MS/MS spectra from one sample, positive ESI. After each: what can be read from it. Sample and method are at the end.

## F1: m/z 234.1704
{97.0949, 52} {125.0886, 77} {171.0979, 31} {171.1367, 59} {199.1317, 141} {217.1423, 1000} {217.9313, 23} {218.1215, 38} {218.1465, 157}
Ion C11H24NO4+, likely [M+NH4]+ of C11H20O4; structure open. tR 4.3 min.
Possible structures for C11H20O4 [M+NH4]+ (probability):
  Undecanedioic acid, O=C(O)CCCCCCCCCC(=O)O (0.15)
  something else (0.85)
Fragment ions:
  m/z 171.1367 C10H19O2+ (CH5NO2 lost)
  m/z 199.1317 C11H19O3+ (H2O + NH3 lost)
  m/z 217.1423 C11H21O4+ (NH3 lost)

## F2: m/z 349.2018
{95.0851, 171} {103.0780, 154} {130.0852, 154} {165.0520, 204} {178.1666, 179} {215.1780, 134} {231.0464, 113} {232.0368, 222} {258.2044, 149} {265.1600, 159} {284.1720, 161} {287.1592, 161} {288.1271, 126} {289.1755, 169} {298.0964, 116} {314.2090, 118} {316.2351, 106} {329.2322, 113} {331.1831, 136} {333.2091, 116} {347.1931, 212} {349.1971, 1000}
Small ions: 95.0851 C7H11+. tR 4.8 min.

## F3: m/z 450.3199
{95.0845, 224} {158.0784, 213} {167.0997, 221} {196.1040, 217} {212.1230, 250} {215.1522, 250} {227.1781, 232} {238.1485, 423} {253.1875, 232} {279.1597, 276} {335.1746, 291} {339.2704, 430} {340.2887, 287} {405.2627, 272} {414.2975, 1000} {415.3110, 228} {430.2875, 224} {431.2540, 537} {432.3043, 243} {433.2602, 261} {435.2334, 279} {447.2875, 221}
Likely glycodeoxycholic acid, CC(CCC(=O)NCC(=O)O)C1CCC2C3CCC4CC(O)CCC4(C)C3CC(O)C12C or a close isomer (C26H43NO5, [M+H]+). tR 4.8 min.

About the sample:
Sample origin: Homo sapiens
Acquired on: maXis
Preparation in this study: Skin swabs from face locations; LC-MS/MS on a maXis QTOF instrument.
Material: facial skin swab
Time: day 14, 24 hours after use
Treatment: Colgate facial cleanser
Study: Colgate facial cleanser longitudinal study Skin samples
